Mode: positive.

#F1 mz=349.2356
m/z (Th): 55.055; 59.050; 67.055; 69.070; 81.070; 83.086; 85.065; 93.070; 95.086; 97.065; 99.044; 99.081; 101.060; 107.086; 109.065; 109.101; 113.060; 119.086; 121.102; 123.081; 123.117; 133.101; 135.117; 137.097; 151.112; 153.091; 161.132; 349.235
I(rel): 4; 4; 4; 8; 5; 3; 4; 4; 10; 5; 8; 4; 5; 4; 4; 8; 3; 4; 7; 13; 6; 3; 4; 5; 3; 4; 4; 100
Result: Ion C19H34NaO4+, likely [M+Na]+ of C19H34O4; structure open. Another ion of the same compound would help confirm this. (p = 0.73). RT 315 s.
Assigned peaks: 55.055 C4H7+; 59.050 C3H7O+; 67.055 C5H7+; 69.070 C5H9+; 81.070 C6H9+; 83.086 C6H11+; 85.065 C5H9O+; 93.070 C7H9+; 95.086 C7H11+; 97.065 C6H9O+; 99.044 C5H7O2+; 99.081 C6H11O+; 101.060 C5H9O2+; 107.086 C8H11+; 109.065 C7H9O+; 109.101 C8H13+; 113.060 C6H9O2+; 119.086 C9H11+; 123.117 C9H15+; 133.101 C10H13+; 135.117 C10H15+; 151.112 C10H15O+; 153.091 C9H13O2+; 161.132 C12H17+; 349.235 precursor

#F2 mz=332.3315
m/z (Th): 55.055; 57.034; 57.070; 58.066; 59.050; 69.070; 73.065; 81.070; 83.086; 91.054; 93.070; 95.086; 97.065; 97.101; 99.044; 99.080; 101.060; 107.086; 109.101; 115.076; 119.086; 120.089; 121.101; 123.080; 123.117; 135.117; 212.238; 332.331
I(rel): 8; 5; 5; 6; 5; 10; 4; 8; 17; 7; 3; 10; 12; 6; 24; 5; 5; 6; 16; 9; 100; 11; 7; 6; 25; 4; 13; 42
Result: Tentatively dodecyl-[(4-ethylphenyl)methyl]-dimethylazanium, CCCCCCCCCCCC[N+](C)(C)Cc1ccc(CC)cc1 or a related isomer (C23H42N, [M]+). (p = 0.51). RT 315 s.
Ranked candidates for C23H42N [M]+: dodecyl-[(4-ethylphenyl)methyl]-dimethylazanium, CCCCCCCCCCCC[N+](C)(C)Cc1ccc(CC)cc1: 0.35; none of these: 0.65
Assigned peaks: 55.055 C4H7+; 57.070 C4H9+; 58.066 C3H8N+; 69.070 C5H9+; 81.070 C6H9+; 83.086 C6H11+; 91.054 C7H7+; 95.086 C7H11+; 97.101 C7H13+; 107.086 C8H11+; 109.101 C8H13+; 119.086 C9H11+; 123.117 C9H15+; 212.238 C14H30N+; 332.331 precursor

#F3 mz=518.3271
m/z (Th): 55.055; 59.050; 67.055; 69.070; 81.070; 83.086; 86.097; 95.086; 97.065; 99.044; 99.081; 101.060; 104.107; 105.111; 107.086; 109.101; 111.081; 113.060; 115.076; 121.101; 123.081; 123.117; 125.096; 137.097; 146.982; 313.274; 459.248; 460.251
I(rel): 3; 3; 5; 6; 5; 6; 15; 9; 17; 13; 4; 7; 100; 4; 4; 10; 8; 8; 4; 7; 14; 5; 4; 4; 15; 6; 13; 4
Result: Tentative formulas, best first: C33H44NO4+ 0.55. Under C33H44NO4+: peaks explained: 313.274 C19H37O3+, 123.117 C9H15+, 113.060 C6H9O2+, 111.081 C7H11O+, 109.101 C8H13+, 107.086 C8H11+, 104.107 C5H14NO+, 101.060 C5H9O2+, 99.044 C5H7O2+, 97.065 C6H9O+, 95.086 C7H11+, 86.097 C5H12N+, 83.086 C6H11+, 81.070 C6H9+, 69.070 C5H9+, 67.055 C5H7+. RT 315 s.

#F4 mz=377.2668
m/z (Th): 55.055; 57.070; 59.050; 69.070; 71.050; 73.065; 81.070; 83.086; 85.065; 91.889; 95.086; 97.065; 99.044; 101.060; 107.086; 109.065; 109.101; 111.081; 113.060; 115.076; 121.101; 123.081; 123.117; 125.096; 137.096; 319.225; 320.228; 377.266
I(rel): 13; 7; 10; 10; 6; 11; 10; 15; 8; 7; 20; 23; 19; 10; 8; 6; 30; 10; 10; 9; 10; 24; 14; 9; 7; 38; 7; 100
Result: Ion C21H38NaO4+, likely [M+Na]+ of C21H38O4; structure open. This scan alone may not settle the call. (p = 0.87). RT 316 s.
Assigned peaks: 55.055 C4H7+; 57.070 C4H9+; 59.050 C3H7O+; 69.070 C5H9+; 71.050 C4H7O+; 73.065 C4H9O+; 81.070 C6H9+; 83.086 C6H11+; 85.065 C5H9O+; 95.086 C7H11+; 97.065 C6H9O+; 99.044 C5H7O2+; 101.060 C5H9O2+; 107.086 C8H11+; 109.065 C7H9O+; 109.101 C8H13+; 111.081 C7H11O+; 113.060 C6H9O2+; 115.076 C6H11O2+; 123.117 C9H15+; 319.225 C18H32NaO3+ (loss of C3H6O); 377.266 precursor

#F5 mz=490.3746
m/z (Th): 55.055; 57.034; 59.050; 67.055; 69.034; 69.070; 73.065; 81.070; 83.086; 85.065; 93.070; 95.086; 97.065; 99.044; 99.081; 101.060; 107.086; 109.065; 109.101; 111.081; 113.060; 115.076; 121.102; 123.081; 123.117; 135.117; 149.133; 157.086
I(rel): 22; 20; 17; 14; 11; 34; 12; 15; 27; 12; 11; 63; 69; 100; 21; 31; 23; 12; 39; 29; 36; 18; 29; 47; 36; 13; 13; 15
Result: Ion C26H52NO7+, likely [M+NH4]+ of C26H48O7; structure open. (p = 0.83). RT 318 s.
Assigned peaks: 55.055 C4H7+; 57.034 C3H5O+; 59.050 C3H7O+; 67.055 C5H7+; 69.034 C4H5O+; 69.070 C5H9+; 73.065 C4H9O+; 81.070 C6H9+; 83.086 C6H11+; 85.065 C5H9O+; 93.070 C7H9+; 95.086 C7H11+; 97.065 C6H9O+; 99.044 C5H7O2+; 99.081 C6H11O+; 101.060 C5H9O2+; 107.086 C8H11+; 109.065 C7H9O+; 109.101 C8H13+; 111.081 C7H11O+; 113.060 C6H9O2+; 115.076 C6H11O2+; 123.117 C9H15+; 135.117 C10H15+; 149.133 C11H17+; 157.086 C8H13O3+

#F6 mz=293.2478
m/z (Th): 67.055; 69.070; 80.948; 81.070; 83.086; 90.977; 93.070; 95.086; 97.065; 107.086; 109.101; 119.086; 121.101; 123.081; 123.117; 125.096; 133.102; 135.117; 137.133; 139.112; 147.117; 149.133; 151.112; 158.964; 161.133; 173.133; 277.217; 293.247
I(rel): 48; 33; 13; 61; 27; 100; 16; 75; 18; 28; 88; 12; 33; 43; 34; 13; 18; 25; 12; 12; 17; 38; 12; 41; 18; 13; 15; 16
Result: The ion is C19H33O2+. (p = 1.00). RT 321 s.
Assigned peaks: 67.055 C5H7+; 69.070 C5H9+; 81.070 C6H9+; 83.086 C6H11+; 93.070 C7H9+; 95.086 C7H11+; 97.065 C6H9O+; 107.086 C8H11+; 109.101 C8H13+; 119.086 C9H11+; 123.117 C9H15+; 133.102 C10H13+; 135.117 C10H15+; 137.133 C10H17+; 139.112 C9H15O+; 147.117 C11H15+; 149.133 C11H17+; 151.112 C10H15O+; 161.133 C12H17+; 277.217 C18H29O2+ (loss of CH4); 293.247 precursor

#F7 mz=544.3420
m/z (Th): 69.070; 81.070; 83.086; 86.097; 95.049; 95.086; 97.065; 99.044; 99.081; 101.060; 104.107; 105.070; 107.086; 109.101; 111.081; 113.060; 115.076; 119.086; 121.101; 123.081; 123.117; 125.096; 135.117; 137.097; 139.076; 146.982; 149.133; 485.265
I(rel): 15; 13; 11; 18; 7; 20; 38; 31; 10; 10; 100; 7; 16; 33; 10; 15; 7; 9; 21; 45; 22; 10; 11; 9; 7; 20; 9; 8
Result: Tentative composition C28H51NO7P+. The call may need more than this one scan. (p = 0.55). RT 324 s.
Assigned peaks: 69.070 C5H9+; 81.070 C6H9+; 83.086 C6H11+; 86.097 C5H12N+; 95.049 C6H7O+; 95.086 C7H11+; 97.065 C6H9O+; 99.044 C5H7O2+; 99.081 C6H11O+; 101.060 C5H9O2+; 104.107 C5H14NO+; 105.070 C8H9+; 107.086 C8H11+; 109.101 C8H13+; 111.081 C7H11O+; 113.060 C6H9O2+; 115.076 C6H11O2+; 119.086 C9H11+; 123.117 C9H15+; 135.117 C10H15+; 139.076 C8H11O2+; 149.133 C11H17+

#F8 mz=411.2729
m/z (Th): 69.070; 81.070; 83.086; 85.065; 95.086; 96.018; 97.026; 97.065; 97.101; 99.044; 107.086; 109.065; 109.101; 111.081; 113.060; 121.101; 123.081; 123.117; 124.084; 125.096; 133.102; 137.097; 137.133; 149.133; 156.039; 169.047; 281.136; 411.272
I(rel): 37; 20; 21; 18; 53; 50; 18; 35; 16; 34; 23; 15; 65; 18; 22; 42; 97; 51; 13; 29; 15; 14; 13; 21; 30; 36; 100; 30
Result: Tentative composition C21H40NaO6+. Another ion of the same compound would help confirm this. (p = 0.53). RT 324 s.
Assigned peaks: 69.070 C5H9+; 81.070 C6H9+; 83.086 C6H11+; 85.065 C5H9O+; 95.086 C7H11+; 97.026 C3H6NaO2+; 97.065 C6H9O+; 97.101 C7H13+; 99.044 C5H7O2+; 107.086 C8H11+; 109.065 C7H9O+; 109.101 C8H13+; 111.081 C7H11O+; 113.060 C6H9O2+; 123.117 C9H15+; 133.102 C10H13+; 137.133 C10H17+; 149.133 C11H17+; 169.047 C6H10NaO4+; 281.136 C13H22NaO5+; 411.272 precursor

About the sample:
Organism: Mus musculus
MS platform: Q Exactive
Run details: material: feces; treatment: mono-colonized with Prevotella copri
Project: Mono-Colonized GF Reporter Mice
MassIVE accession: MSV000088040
